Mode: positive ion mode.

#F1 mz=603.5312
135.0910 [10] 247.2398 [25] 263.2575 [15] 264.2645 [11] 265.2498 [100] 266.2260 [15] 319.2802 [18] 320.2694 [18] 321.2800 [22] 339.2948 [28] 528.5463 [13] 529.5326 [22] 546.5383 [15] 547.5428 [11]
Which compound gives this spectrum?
Ion formula C39H71O4+; adduct and structure open. A better scan would help confirm this. RT 70.3 min.

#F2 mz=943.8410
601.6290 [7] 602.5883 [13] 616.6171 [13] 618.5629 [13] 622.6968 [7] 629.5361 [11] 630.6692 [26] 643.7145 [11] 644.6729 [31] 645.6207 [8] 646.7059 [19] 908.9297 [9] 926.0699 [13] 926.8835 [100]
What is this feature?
Ion formula C59H111N2O6+; adduct and structure open. This ion alone may not settle the call. RT 71.3 min.

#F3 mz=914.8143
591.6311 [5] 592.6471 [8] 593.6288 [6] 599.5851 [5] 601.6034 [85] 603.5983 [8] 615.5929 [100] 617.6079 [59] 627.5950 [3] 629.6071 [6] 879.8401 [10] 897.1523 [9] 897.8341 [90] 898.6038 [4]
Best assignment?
Ion formula C58H108NO6+; adduct and structure open. A better scan would help confirm this. RT 70.6 min.

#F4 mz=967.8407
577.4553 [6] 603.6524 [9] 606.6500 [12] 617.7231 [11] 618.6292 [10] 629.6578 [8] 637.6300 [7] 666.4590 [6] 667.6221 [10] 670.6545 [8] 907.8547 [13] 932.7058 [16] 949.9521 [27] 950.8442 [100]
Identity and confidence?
Tentative composition C61H111N2O6+. This ion alone may not settle the call. Confidence 0.71. RT 70.6 min.
Peaks:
  577.4553 = C34H61N2O5+
  603.6524 = C41H83N2+
  629.6578 = C44H85O+
  637.6300 = C45H81O+
  667.6221 = C42H83O5+
  950.8442 = C61H110N2O5+•

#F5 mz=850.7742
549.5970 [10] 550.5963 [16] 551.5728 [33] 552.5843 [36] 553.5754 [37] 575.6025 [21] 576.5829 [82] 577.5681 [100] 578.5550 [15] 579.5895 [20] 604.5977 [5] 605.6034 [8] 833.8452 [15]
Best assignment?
Tentative composition C53H102NO6+. The selected precursor is its M+2 isotope peak. RT 70.3 min.

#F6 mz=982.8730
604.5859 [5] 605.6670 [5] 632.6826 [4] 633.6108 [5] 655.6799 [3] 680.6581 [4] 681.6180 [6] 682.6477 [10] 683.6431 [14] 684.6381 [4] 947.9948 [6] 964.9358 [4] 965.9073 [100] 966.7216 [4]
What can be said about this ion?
Tentative composition C63H116NO6+. A better scan would help confirm this. Some main peaks are unassigned, so the spectrum may be mixed. RT 71.4 min.

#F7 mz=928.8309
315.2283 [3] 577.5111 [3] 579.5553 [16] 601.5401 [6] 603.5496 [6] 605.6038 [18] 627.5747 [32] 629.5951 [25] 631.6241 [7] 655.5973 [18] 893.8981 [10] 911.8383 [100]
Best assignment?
Tentative composition C59H110NO6+. RT 71.4 min.

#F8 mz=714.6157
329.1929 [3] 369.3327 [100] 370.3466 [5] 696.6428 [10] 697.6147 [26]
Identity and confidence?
Tentative composition C49H80NO2+. A better scan would help confirm this. Some main peaks are unassigned, so the spectrum may be mixed. RT 71.1 min.

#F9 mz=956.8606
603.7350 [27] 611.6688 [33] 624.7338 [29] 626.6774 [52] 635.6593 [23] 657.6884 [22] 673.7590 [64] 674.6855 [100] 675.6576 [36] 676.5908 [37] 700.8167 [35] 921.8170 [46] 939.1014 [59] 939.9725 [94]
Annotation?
Tentative composition C61H114NO6+. RT 70.2 min.

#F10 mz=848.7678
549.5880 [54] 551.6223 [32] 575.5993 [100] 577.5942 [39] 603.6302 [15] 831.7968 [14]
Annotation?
Ion formula C53H102NO6+; adduct and structure open. Likely class: Glycerolipids. A better scan would help confirm this. Confidence 0.98. RT 70.1 min.
Peaks:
  577.5942 = C39H77O2+

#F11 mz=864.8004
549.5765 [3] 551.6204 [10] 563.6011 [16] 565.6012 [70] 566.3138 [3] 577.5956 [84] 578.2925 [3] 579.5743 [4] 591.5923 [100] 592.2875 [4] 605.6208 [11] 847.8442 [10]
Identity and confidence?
Ion formula C54H106NO6+; adduct and structure open. A better scan would help confirm this. RT 71.2 min.

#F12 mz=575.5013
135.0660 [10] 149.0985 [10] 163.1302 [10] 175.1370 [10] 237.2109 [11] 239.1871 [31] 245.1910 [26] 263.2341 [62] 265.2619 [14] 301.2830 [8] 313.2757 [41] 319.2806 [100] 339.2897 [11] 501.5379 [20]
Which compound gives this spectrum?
Tentative composition C37H67O4+. RT 70.4 min.

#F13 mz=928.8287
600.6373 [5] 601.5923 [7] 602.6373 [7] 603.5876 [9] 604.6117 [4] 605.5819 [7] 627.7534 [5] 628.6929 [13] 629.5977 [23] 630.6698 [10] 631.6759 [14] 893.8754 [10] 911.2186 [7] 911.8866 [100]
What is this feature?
Tentative composition C59H110NO6+. Some main peaks are unassigned, so the spectrum may be mixed. RT 70.4 min.

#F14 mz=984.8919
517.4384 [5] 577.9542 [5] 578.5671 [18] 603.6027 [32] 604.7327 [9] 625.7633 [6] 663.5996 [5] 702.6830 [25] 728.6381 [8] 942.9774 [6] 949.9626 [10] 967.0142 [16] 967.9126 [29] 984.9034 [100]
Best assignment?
Tentative composition C63H118NO6+. RT 71.0 min.

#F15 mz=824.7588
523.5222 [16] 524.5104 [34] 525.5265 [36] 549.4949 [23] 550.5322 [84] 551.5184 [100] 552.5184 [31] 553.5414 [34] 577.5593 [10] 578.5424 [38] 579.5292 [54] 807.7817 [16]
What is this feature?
Tentative composition C51H100NO6+. The selected precursor is its M+2 isotope peak. RT 70.2 min.

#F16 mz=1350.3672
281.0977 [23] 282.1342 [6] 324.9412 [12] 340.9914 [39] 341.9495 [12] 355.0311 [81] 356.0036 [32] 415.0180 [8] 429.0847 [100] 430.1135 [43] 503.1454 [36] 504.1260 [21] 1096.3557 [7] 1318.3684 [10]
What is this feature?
Likely siloxane background ion. A better scan would help confirm this. Confidence 0.93. RT 70.0 min.

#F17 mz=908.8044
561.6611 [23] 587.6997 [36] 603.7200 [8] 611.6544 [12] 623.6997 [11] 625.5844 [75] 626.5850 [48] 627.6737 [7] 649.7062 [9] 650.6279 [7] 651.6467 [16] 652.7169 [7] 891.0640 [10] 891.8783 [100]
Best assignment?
Tentative composition C59H106NO5+. This ion alone may not settle the call. RT 70.8 min.

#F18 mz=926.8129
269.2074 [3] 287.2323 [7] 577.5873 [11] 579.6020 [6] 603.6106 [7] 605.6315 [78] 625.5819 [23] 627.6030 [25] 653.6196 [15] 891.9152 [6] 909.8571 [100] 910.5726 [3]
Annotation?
Tentative composition C59H108NO6+. RT 70.8 min.

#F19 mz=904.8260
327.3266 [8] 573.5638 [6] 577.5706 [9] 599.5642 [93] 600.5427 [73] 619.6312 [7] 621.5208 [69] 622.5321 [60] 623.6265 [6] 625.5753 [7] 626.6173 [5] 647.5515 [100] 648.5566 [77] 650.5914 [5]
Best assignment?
Tentative composition C57H110NO6+. A better scan would help confirm this. RT 70.1 min.

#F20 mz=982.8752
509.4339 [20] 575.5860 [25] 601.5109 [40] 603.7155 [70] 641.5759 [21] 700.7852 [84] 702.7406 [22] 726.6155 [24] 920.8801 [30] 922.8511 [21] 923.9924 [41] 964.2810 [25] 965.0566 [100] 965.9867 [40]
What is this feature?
Tentative composition C63H116NO6+. RT 70.3 min.

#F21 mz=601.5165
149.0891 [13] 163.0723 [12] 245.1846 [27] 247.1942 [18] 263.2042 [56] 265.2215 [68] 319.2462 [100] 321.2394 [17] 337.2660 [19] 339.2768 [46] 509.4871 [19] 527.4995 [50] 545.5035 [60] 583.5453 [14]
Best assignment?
Tentative composition C39H69O4+. A better scan would help confirm this. Some main peaks are unassigned, so the spectrum may be mixed. RT 70.2 min.

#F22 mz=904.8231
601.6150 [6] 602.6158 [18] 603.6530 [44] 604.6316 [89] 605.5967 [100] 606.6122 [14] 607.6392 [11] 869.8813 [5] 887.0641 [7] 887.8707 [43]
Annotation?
Tentative composition C57H108NO6+. The selected precursor is its M+2 isotope peak. RT 71.0 min.

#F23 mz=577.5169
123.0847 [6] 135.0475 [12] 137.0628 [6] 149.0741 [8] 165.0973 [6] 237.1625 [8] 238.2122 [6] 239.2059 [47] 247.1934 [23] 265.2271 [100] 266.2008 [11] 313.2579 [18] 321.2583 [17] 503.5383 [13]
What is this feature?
Ion formula C37H69O4+; adduct and structure open. A better scan would help confirm this. RT 70.1 min.

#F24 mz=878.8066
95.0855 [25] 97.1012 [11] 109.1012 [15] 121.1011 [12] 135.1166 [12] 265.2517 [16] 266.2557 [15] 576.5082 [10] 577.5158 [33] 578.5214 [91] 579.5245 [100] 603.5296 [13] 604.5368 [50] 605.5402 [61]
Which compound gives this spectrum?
Tentative composition C55H106NO6+. The selected precursor is its M+2 isotope peak. Confidence 0.83. RT 71.0 min.

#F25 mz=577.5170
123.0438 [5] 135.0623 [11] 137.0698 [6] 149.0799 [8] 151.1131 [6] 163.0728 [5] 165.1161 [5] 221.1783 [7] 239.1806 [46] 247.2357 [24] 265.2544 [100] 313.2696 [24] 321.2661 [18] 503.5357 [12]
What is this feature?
Tentative composition C37H69O4+. A better scan would help confirm this. RT 71.1 min.

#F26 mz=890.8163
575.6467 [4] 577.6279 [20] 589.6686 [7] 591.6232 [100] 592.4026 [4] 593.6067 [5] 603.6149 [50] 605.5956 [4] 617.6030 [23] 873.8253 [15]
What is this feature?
Ion formula C56H108NO6+; adduct and structure open. A better scan would help confirm this. RT 71.2 min.

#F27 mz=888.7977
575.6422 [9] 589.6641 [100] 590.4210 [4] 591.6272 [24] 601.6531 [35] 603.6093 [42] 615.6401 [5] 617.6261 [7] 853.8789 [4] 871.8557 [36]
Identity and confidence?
Tentative composition C56H106NO6+. Confidence 0.79. RT 70.5 min.
Peaks:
  589.6641 = C42H85+
  603.6093 = C41H79O2+

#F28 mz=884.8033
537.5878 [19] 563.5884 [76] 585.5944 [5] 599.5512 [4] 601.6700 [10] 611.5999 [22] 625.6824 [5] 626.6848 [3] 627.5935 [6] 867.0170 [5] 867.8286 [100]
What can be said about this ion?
Tentative composition C57H106NO5+. A better scan would help confirm this. RT 71.3 min.

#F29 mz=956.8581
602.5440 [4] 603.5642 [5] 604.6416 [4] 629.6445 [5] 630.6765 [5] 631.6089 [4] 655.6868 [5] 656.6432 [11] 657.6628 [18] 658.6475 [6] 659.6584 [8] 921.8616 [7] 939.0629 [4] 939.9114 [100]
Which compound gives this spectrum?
Tentative composition C61H114NO6+. A better scan would help confirm this. Some main peaks are unassigned, so the spectrum may be mixed. RT 71.1 min.

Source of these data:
Sample origin: Mus musculus
Instrument: LTQ Orbitrap Velos Pro
Material: lung
Time: 7 days
Method: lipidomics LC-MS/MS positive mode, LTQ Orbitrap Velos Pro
Dataset: Mouse lung lipidomics response to a wild type infectious clone of H7N9 Influenza virus and mutants
